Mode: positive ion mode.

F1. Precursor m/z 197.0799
**large (over 20%)** 151.037 [C8H7O3+ (C2H6O lost)],179.070 [C10H11O3+ (H2O lost)],197.080 [C10H13O4+ precursor]
**medium (5 to 20%)** 125.057,152.038,182.055
**small (up to 5%)** 136.083,151.072,179.103,180.068
C10H13O4+; most likely C10H12O4 as [M+H]+. No structure assigned. This scan alone may not settle the call. (p = 0.89). It comes off at 2.3 min.
Structure candidates for C10H12O4 [M+H]+, most likely first: beta-Hydroxypropiovanillone, COc1cc(C(=O)CCO)ccc1O 0.28 | Ethyl vanillate, CCOC(=O)c1ccc(O)c(OC)c1 0.04 | 2,4'-dihydroxy-3'-methoxypropiophenone, COc1cc(C(=O)C(C)O)ccc1O 0.03 | something else 0.65

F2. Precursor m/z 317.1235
**large (over 20%)** 149.056,167.069 [C9H11O3+],182.056,194.056,197.079 [C10H13O4+],209.080 [C11H13O4+],227.091 [C11H15O5+ (C3H6O3 lost)],235.095 [C13H15O4+ (CH6O4 lost)],263.092 [C14H15O5+ (3 H2O lost)],281.103 [C14H17O6+ (2 H2O lost)]
C14H21O8+; most likely C14H20O8 as [M+H]+. No structure assigned. (p = 0.87). It comes off at 2.3 min.

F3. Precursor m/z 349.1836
**large (over 20%)** 349.183 [C14H30NaO8+ precursor]
**medium (5 to 20%)** 185.080 [C9H13O4+]
**small (up to 5%)** 153.052,154.056,186.083
Likely heptaethylene glycol, OCCOCCOCCOCCOCCOCCOCCO (C14H30O8, [M+Na]+). Likely class: Organooxygen compounds. This ion alone may not settle the call. (p = 0.86). It comes off at 2.3 min.

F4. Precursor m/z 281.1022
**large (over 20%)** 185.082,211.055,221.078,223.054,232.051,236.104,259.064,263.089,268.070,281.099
Tentative composition C14H17O6+. Possibly formed in the source. Some main peaks are unassigned, so the spectrum may be mixed. It comes off at 2.3 min.

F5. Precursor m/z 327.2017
**large (over 20%)** 89.056,133.084 [C6H13O3+],177.111 [C8H17O4+],325.160,327.200 [C14H31O8+ precursor]
**medium (5 to 20%)** 134.087,145.047,239.150 [C10H23O6+ (C4H8O2 lost)],263.094,283.180
[M+H]+ of C14H30O8; best candidate, uncertain: heptaethylene glycol, OCCOCCOCCOCCOCCOCCOCCO. Likely class: Organooxygen compounds. This scan alone may not settle the call. (p = 0.54). It comes off at 2.3 min.
Structure candidates for C14H30O8 [M+H]+, most likely first: heptaethylene glycol, OCCOCCOCCOCCOCCOCCOCCO 0.54 | something else 0.46

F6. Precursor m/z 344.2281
**large (over 20%)** 133.083,163.074 [C10H11O2+],185.080 [C9H13O4+],327.202 [C14H31O8+ (NH3 lost)],328.208
**medium (5 to 20%)** 87.040,89.056,105.032 [C7H5O+],153.057,177.110 [C8H17O4+]
[M+NH4]+ of C14H30O8; best candidate, uncertain: heptaethylene glycol, OCCOCCOCCOCCOCCOCCOCCO. This scan alone may not settle the call. (p = 0.52). It comes off at 2.3 min.
Structure candidates for C14H30O8 [M+NH4]+, most likely first: heptaethylene glycol, OCCOCCOCCOCCOCCOCCOCCO 0.52 | something else 0.48

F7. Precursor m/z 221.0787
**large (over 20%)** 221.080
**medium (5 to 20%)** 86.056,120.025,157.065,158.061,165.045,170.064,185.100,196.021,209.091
Tentative composition C10H14NaO4+. This ion alone may not settle the call. It comes off at 2.3 min.

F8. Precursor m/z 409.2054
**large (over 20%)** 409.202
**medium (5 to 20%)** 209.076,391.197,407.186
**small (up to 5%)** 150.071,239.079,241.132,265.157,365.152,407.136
Formula: undetermined. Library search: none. It comes off at 2.3 min.

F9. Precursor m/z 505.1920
**large (over 20%)** 127.036,145.047 [C6H9O4+],163.058 [C6H11O5+],181.084 [C10H13O3+],199.095 [C10H15O4+],209.080 [C11H13O4+],223.095 [C12H15O4+],265.107 [C14H17O5+],289.105,307.114 [C16H19O6+]
C22H33O13+; most likely C22H32O13 as [M+H]+. No structure assigned. (p = 0.80). It comes off at 2.3 min.

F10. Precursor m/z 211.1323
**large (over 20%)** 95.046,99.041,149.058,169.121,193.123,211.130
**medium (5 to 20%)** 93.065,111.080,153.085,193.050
Tentative composition C12H19O3+. It comes off at 2.4 min.

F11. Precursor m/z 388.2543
**large (over 20%)** 123.078,133.084 [C6H13O3+ (*CCOCCOCCO)],177.110 [C8H17O4+ (*CCOCCOCCOCCO)],207.138 [C13H19O2+],208.140,371.227 [C16H35O9+ (NH3 lost)]
**medium (5 to 20%)** 89.055,149.095 [C10H13O+],189.126 [C13H17O+],388.255 [C16H38NO9+ precursor]
Likely Octaethylene glycol, OCCOCCOCCOCCOCCOCCOCCOCCO (C16H34O9, [M+NH4]+). Likely class: Organooxygen compounds. (p = 0.82). It comes off at 2.4 min.
Structure candidates for C16H34O9 [M+NH4]+, most likely first: Octaethylene glycol, OCCOCCOCCOCCOCCOCCOCCOCCO 0.82 | something else 0.18

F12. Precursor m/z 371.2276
**large (over 20%)** 89.055,133.084 [C6H13O3+],177.113 [C8H17O4+],371.228 [C16H35O9+ precursor]
**medium (5 to 20%)** 87.042,187.094 [C9H15O4+],189.129,221.136 [C10H21O5+],369.189,369.216
The ion is C16H35O9+. This scan alone may not settle the call. (p = 0.96). It comes off at 2.4 min.

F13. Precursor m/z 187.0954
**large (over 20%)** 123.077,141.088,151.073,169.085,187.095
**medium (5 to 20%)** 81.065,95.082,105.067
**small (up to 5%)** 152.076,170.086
The ion is C9H15O4+. This scan alone may not settle the call. It comes off at 2.4 min.

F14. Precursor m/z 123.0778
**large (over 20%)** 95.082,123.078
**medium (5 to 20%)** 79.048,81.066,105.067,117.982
Tentative composition C6H12NaO+. (p = 0.62). It comes off at 2.4 min.

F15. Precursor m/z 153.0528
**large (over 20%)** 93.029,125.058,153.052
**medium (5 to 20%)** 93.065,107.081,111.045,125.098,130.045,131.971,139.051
The ion is C8H9O3+. This scan alone may not settle the call. It comes off at 2.4 min.

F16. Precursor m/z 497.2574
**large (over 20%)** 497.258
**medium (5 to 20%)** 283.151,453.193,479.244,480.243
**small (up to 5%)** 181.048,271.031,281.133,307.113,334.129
Neutral losses: H2O to 479.244. Tentative formulas, best first: C21H38N4NaO8+, score 0.16. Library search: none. It comes off at 2.4 min.

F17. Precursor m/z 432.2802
**large (over 20%)** 89.056,133.083,177.110 [C8H17O4+ (*CCOCCOCCOCCO)],415.255 [C18H39O10+ (NH3 lost)],432.282 [C18H42NO10+ precursor]
**medium (5 to 20%)** 221.140,327.197 [C14H31O8+ (*OCCOCCOCCOCCOCCOCCOCCO)],416.256
**small (up to 5%)** 303.088,371.223
Likely Nonaethylene glycol, OCCOCCOCCOCCOCCOCCOCCOCCOCCO (C18H38O10, [M+NH4]+). Likely class: Organooxygen compounds. (p = 0.85). It comes off at 2.4 min.
Structure candidates for C18H38O10 [M+NH4]+, most likely first: Nonaethylene glycol, OCCOCCOCCOCCOCCOCCOCCOCCOCCO 0.85 | something else 0.15

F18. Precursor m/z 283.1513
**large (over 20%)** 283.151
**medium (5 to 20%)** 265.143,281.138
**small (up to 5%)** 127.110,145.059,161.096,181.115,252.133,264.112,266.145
Tentative composition C15H23O5+. This scan alone may not settle the call. It comes off at 2.4 min.

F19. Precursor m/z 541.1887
**large (over 20%)** 283.151,541.190 [C23H34NaO13+ precursor]
**medium (5 to 20%)** 281.138,329.086
**small (up to 5%)** 181.047 [C7H10NaO4+],265.143 [C15H21O4+],267.154 [C13H24NaO4+],271.028,284.158,337.106
C23H34NaO13+; most likely C23H34O13 as [M+Na]+. No structure assigned. This ion alone may not settle the call. (p = 0.85). It comes off at 2.4 min.

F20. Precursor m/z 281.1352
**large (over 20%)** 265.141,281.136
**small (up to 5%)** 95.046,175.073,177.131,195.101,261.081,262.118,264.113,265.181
Tentative composition C15H21O5+. This scan alone may not settle the call. It comes off at 2.5 min.

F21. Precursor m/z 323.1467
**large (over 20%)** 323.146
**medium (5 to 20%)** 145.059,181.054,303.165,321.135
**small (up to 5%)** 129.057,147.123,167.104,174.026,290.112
Tentative composition C15H24NaO6+. This spectrum alone may not be enough to confirm it. It comes off at 2.5 min.

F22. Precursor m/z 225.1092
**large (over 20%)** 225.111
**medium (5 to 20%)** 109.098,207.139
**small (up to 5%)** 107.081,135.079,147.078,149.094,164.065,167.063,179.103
Neutral losses: CH2O2 to 179.103. Formula: undetermined. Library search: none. It comes off at 2.5 min.

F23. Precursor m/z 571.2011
**large (over 20%)** 181.047 [C9H9O4+]
**medium (5 to 20%)** 199.057,267.154,271.117 [C13H19O6+],283.155 [C15H23O5+],319.121 [C10H23O11+],323.148 [C17H23O6+],343.102 [C15H19O9+],436.159,571.209
C26H35O14+; most likely C26H34O14 as [M+H]+. No structure assigned. Likely class: Tannins. This scan alone may not settle the call. (p = 0.91). It comes off at 2.5 min.

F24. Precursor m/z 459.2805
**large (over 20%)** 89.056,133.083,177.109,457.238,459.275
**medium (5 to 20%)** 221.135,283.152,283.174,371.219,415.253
The ion is C20H43O11+. Some main peaks are unassigned, so the spectrum may be mixed. It comes off at 2.5 min.

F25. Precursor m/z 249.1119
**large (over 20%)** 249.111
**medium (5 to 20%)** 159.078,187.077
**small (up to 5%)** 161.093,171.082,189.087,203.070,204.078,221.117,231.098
The ion is C14H17O4+. This scan alone may not settle the call. It comes off at 2.5 min.

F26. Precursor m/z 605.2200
**large (over 20%)** 605.220 [C28H38NaO13+ precursor]
**small (up to 5%)** 309.123,320.111,337.113 [C13H21O10+],353.197 [C19H29O6+],365.132 [C20H22NaO5+],366.141,367.170,602.208,602.711
Tentative composition C28H38NaO13+. This scan alone may not settle the call. (p = 0.87). It comes off at 2.5 min.

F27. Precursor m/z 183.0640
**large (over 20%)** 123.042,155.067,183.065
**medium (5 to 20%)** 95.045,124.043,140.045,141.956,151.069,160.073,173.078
Tentative composition C9H11O4+. This scan alone may not settle the call. It comes off at 2.5 min.

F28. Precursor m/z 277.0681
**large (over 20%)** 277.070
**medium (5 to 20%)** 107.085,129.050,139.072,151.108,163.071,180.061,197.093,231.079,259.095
By mass alone: 107.085 C8H11+. Formula: undetermined. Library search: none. It comes off at 2.5 min.

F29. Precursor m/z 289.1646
**large (over 20%)** 121.063 [C8H9O+],147.110,175.111 [C12H15O+],193.121 [C12H17O2+ (C2H8O4 lost)],199.113,207.140,211.131 [C12H19O3+ (C2H6O3 lost)],217.122 [C14H17O2+ (H8O4 lost)],235.131 [C14H19O3+ (3 H2O lost)],253.144 [C14H21O4+ (2 H2O lost)]
Tentative composition C14H25O6+. This scan alone may not settle the call. (p = 0.78). It comes off at 2.6 min.

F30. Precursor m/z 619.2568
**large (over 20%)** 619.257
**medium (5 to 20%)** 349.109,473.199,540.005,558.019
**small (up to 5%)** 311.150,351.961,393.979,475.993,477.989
Tentative composition C26H44NaO15+. It comes off at 2.6 min.

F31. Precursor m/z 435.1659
**large (over 20%)** 167.069 [C9H11O3+],181.049 [C9H9O4+],233.081 [C13H13O4+],235.095 [C13H15O4+],251.092 [C13H15O5+],399.143 [C22H23O7+ (2 H2O lost)],417.156 [C22H25O8+ (H2O lost)]
**medium (5 to 20%)** 219.099 [C13H15O3+],418.158,435.170
[M+H]+ of C22H26O9; best candidate, uncertain: Ciwujiatone, COc1cc(C(=O)C2COC(c3cc(OC)c(O)c(OC)c3)C2CO)cc(OC)c1O. Likely class: Furanoid lignans. (p = 0.59). It comes off at 2.6 min.
Structure candidates for C22H26O9 [M+H]+, most likely first: Ciwujiatone, COc1cc(C(=O)C2COC(c3cc(OC)c(O)c(OC)c3)C2CO)cc(OC)c1O 0.59 | something else 0.41

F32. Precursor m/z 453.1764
**large (over 20%)** 155.069 [C8H11O3+],181.047 [C9H9O4+],209.076,227.092 [C11H15O5+],267.154,451.233
**medium (5 to 20%)** 228.090,293.138 [C16H21O5+],347.150 [C19H23O6+],421.181
Tentative composition C22H29O10+. This ion alone may not settle the call. (p = 0.89). It comes off at 2.6 min.

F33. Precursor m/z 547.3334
**large (over 20%)** 89.056,133.084 [C6H13O3+ (*CCOCCOCCO)],177.112 [C8H17O4+ (*CCOCCOCCOCCO)],337.105,545.201,547.332 [C24H51O13+ precursor]
**medium (5 to 20%)** 265.166 [C12H25O6+ (*CCOCCOCCOCCOCCOCCO)],267.156 [C15H23O4+],309.191 [C14H29O7+ (*CCOCCOCCOCCOCCOCCOCCO)],353.217 [C16H33O8+ (*CCOCCOCCOCCOCCOCCOCCOCCO)]
Likely dodecaethylene glycol, OCCOCCOCCOCCOCCOCCOCCOCCOCCOCCOCCOCCO (C24H50O13, [M+H]+). Likely class: Organooxygen compounds. (p = 0.78). It comes off at 2.6 min.
Structure candidates for C24H50O13 [M+H]+, most likely first: dodecaethylene glycol, OCCOCCOCCOCCOCCOCCOCCOCCOCCOCCOCCOCCO 0.78 | OCCOCCOCCOCCOCCOCCCCOCCOCCOCCOCCOCCOO 0.13 | COC(COCCOCCOCCOCCOCCOCCOCCOCCOCCOCCO)OC 0.04 | something else 0.05

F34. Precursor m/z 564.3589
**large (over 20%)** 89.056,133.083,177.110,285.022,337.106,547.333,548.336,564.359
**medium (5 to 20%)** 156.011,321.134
Likely dodecaethylene glycol, OCCOCCOCCOCCOCCOCCOCCOCCOCCOCCOCCOCCO (C24H50O13, [M+NH4]+). It comes off at 2.6 min.

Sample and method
Species: Homo sapiens
Instrument: maXis
Material: skin
Clinical group: healthy
Study: DrugMetabolism
